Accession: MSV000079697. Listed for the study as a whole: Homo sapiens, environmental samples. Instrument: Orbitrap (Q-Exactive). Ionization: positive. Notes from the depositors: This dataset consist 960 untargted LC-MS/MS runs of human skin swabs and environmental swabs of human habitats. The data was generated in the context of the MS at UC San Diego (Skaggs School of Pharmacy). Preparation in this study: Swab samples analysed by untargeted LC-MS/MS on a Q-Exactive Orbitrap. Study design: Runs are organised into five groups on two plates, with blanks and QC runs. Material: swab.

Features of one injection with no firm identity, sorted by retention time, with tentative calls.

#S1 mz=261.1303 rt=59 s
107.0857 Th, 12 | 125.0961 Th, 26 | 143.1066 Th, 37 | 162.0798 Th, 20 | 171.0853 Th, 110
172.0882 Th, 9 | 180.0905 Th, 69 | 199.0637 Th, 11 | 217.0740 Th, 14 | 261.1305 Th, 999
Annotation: Composition C10H22NaO6+; not identified further. This ion alone may not settle the call.

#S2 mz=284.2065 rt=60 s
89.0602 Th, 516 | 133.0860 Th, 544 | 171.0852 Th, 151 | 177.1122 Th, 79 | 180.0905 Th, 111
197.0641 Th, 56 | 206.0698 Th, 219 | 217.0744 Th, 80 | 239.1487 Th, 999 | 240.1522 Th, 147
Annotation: Likely formula C12H26O6 ([M+NH4]+, ion C12H30NO6+). A better scan would help confirm this.
Annotated peaks: 89.0602 C4H9O2+; 133.0860 C6H13O3+; 239.1487 C10H23O6+ (C2H7N lost)

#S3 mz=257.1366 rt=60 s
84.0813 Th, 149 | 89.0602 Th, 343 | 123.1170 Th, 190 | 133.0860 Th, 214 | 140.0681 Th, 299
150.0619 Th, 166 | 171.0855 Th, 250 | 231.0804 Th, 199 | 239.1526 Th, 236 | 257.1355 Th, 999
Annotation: By mass alone: 133.0860 C6H13O3+, 123.1170 C9H15+, 89.0602 C4H9O2+, 84.0813 C5H10N+. Often a marker: 133.0860 (polyethylene glycol unit), 89.0602 (polyethylene glycol unit), 84.0813 (lysine or pipecolate immonium); isomers are possible. No formula scored well. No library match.

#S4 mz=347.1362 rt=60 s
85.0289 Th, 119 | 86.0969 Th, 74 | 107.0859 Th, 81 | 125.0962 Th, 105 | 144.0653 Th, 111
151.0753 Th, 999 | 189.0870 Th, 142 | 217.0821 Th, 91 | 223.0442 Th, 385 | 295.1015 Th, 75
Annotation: By mass alone: 144.0653 C6H10NO3+, 107.0859 C8H11+, 86.0969 C5H12N+, 85.0289 C4H5O2+. No formula scored well. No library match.

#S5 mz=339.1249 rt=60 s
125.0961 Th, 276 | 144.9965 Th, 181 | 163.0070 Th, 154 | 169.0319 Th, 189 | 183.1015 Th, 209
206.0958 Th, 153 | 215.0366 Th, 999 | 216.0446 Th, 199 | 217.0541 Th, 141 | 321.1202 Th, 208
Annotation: Probably not a sample metabolite as such: iron adduct ion, FeC16H27O4+. A better scan would help confirm this.

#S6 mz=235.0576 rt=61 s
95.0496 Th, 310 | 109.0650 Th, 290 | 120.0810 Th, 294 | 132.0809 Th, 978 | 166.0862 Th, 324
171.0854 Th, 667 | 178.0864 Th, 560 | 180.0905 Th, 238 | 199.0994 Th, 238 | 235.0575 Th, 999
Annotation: By mass alone: 109.0650 C7H9O+, 95.0496 C6H7O+. No formula scored well. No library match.

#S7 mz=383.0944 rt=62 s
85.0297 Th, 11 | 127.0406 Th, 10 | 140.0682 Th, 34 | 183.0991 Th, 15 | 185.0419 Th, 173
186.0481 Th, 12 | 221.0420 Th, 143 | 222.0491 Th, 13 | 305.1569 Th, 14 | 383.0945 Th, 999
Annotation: Likely COc1cc(C(=O)OC2OC(CO)C(O)C(O)C2O)cc(O)c1OC or a close isomer (C15H20O10, [M+Na]+).
Annotated peaks: 183.0991 C8H16NaO3+; 185.0419 C6H10NaO5+; 221.0420 C9H10NaO5+; 383.0945 C15H20NaO10+ precursor
Ranked candidates for C15H20O10 [M+Na]+: Benzoic acid + 1O, 2MeO, O-Hex, COc1cc(C(=O)OC2OC(CO)C(O)C(O)C2O)cc(OC)c1O, p=0.11; Glucosyringic acid, COc1cc(C(=O)O)cc(OC)c1OC1OC(CO)C(O)C(O)C1O, p=0.10; COc1cc(C(=O)OC2OC(CO)C(O)C(O)C2O)cc(O)c1OC, p=0.06; something else, p=0.73

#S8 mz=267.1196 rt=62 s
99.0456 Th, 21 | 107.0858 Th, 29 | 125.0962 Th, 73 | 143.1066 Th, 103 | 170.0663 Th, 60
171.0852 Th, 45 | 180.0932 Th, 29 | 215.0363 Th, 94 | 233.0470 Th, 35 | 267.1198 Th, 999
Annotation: Best ion formula, uncertain: C12H20NaO5+. A better scan would help confirm this.

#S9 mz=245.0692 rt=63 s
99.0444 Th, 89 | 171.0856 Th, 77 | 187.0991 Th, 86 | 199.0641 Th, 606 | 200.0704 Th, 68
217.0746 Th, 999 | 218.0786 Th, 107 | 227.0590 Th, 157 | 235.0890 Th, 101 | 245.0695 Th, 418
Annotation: Reads as metal adduct ion. A better scan would help confirm this.

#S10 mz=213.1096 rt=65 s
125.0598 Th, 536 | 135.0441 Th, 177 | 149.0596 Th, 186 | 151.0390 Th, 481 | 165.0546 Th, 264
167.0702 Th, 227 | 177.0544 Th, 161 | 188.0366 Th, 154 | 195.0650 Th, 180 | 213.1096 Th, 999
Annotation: Best ion formula, uncertain: C9H18NaO4+. This spectrum alone may not be enough to confirm it.

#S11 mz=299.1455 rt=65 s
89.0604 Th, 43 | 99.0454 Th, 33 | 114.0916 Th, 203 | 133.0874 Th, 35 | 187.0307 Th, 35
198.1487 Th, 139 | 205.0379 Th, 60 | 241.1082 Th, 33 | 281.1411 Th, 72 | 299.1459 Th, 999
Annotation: Best ion formula, uncertain: C13H24NaO6+. A better scan would help confirm this.

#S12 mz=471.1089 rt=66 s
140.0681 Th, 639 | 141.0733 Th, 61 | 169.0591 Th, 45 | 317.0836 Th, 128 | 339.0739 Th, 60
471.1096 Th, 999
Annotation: Composition C18H24NaO13+; not identified further. This ion alone may not settle the call.

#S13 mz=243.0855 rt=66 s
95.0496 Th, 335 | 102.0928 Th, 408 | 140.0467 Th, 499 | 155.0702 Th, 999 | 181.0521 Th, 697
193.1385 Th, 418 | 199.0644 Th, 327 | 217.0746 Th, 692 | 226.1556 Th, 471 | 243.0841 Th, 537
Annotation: By mass alone: 155.0702 C8H11O3+, 95.0496 C6H7O+. No formula scored well. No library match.

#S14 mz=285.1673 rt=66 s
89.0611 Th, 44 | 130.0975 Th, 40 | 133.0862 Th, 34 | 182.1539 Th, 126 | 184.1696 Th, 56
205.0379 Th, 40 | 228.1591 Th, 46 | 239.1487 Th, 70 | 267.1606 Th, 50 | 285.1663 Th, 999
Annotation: By mass alone: 133.0862 C6H13O3+, 130.0975 C5H12N3O+. Often a marker: 133.0862 (polyethylene glycol unit); isomers are possible. No formula scored well. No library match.

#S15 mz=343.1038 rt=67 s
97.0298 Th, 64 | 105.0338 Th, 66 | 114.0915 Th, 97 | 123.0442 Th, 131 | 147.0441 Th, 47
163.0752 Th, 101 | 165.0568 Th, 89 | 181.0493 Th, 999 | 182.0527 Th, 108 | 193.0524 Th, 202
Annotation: By mass alone: 123.0442 C7H7O2+, 114.0915 C6H12NO+. No formula scored well. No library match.

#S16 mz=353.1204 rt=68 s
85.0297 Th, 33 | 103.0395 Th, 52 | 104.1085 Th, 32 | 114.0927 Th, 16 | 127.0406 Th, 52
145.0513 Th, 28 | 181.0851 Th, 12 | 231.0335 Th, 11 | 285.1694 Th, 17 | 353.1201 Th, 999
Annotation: Best ion formula, uncertain: C15H22NaO8+. A better scan would help confirm this.

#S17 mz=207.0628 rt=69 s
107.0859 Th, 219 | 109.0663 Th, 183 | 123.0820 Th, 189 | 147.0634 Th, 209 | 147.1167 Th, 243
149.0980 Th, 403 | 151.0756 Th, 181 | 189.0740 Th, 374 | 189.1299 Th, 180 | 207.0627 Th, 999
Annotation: Composition C9H12NaO4+; not identified further. This ion alone may not settle the call.

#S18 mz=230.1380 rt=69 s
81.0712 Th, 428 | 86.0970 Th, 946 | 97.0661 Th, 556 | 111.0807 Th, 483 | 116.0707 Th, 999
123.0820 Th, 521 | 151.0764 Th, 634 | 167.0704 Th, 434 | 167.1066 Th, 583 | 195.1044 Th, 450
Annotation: Likely formula C11H19NO4 ([M+H]+, ion C11H20NO4+).

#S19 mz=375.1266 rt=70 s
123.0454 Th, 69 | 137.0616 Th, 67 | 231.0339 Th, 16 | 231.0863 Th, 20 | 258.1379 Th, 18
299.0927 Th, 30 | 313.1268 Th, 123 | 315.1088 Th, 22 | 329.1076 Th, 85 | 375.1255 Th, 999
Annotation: Composition C14H24NaO10+; not identified further. A better scan would help confirm this.

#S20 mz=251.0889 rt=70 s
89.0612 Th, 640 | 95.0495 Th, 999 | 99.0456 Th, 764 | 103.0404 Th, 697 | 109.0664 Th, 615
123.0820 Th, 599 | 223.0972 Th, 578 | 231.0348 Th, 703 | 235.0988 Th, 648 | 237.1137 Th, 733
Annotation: Composition C11H16NaO5+; not identified further. This ion alone may not settle the call. Some main peaks are unassigned, so the spectrum may be mixed.

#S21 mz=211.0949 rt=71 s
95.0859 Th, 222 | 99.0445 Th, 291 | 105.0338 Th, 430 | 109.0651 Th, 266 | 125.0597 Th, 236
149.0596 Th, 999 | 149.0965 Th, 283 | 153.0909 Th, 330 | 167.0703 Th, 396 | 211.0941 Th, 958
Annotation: Best ion formula, uncertain: C9H16NaO4+. This spectrum alone may not be enough to confirm it.
Annotated peaks: 95.0859 C7H11+; 99.0445 C5H7O2+; 105.0338 C7H5O+; 109.0651 C7H9O+; 125.0597 C7H9O2+ (C2H7NaO2 lost); 153.0909 C9H13O2+ (H3NaO2 lost); 211.0941 C9H16NaO4+ precursor

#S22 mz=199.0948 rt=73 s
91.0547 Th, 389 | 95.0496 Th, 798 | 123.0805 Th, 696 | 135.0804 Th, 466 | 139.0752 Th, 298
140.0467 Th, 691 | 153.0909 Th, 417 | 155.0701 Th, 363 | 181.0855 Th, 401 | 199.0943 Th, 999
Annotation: Losses from the precursor: H2O to 181.0855. By mass alone: 155.0701 C8H11O3+. No formula scored well. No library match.

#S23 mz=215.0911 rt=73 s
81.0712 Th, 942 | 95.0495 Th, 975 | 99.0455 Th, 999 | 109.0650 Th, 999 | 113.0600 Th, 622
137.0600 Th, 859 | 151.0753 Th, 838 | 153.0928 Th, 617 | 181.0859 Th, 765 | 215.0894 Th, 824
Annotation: Losses from the precursor: CH2O2 + H2O to 151.0753. By mass alone: 137.0600 C8H9O2+, 113.0600 C6H9O2+, 109.0650 C7H9O+, 95.0495 C6H7O+. No formula scored well. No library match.

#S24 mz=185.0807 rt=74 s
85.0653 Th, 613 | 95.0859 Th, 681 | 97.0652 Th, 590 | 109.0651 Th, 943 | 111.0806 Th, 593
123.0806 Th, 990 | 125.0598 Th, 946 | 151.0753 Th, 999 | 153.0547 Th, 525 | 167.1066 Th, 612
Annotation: Likely formula C9H12O4 ([M+H]+, ion C9H13O4+).
Annotated peaks: 85.0653 C5H9O+; 95.0859 C7H11+ (C2H2O4 lost); 97.0652 C6H9O+ (C3H4O3 lost); 109.0651 C7H9O+ (C2H4O3 lost); 111.0806 C7H11O+ (C2H2O3 lost); 125.0598 C7H9O2+ (C2H4O2 lost); 153.0547 C8H9O3+ (CH4O lost)

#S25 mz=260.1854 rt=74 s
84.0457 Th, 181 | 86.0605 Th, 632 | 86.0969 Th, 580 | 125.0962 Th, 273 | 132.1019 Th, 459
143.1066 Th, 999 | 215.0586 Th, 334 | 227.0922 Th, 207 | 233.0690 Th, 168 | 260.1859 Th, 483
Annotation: Best ion formula, uncertain: C13H26NO4+.
Annotated peaks: 86.0605 C4H8NO+; 86.0969 C5H12N+; 132.1019 C6H14NO2+; 143.1066 C8H15O2+; 260.1859 C13H26NO4+ precursor

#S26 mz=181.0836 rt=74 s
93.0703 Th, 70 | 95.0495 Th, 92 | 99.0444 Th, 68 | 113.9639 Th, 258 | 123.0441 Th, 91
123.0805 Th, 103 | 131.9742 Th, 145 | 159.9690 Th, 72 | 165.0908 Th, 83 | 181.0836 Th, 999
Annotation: Best ion formula, uncertain: C8H14NaO3+. This spectrum alone may not be enough to confirm it.

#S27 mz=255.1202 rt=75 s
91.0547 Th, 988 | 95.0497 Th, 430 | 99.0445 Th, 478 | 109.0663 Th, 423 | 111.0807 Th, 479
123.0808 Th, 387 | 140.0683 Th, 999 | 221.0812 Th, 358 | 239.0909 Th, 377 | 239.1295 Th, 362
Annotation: By mass alone: 111.0807 C7H11O+, 99.0445 C5H7O2+, 91.0547 C7H7+. Often a marker: 91.0547 (benzyl or tropylium); isomers are possible. No formula scored well. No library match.

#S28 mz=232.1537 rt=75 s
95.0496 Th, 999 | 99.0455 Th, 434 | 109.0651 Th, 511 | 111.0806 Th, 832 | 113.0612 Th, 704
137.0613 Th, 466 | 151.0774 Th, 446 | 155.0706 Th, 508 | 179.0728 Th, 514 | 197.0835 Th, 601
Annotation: Likely formula C11H18O4 ([M+NH4]+, ion C11H22NO4+).

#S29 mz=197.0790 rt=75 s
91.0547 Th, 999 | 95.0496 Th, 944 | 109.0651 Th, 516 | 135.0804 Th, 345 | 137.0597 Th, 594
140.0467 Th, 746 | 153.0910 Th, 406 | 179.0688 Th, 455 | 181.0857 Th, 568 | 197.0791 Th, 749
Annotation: Best ion formula, uncertain: C8H14NaO4+.
Annotated peaks: 91.0547 C7H7+; 95.0496 C6H7O+; 109.0651 C7H9O+ (CH5NaO3 lost); 137.0597 C8H9O2+ (H5NaO2 lost); 179.0688 C8H12NaO3+ (H2O lost); 197.0791 C8H14NaO4+ precursor

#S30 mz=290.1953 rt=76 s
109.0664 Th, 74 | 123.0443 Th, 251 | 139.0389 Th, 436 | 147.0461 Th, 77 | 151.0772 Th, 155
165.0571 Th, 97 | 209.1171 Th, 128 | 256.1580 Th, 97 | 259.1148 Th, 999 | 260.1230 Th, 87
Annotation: Best ion formula, uncertain: C14H28NO5+. A better scan would help confirm this. Some main peaks are unassigned, so the spectrum may be mixed.
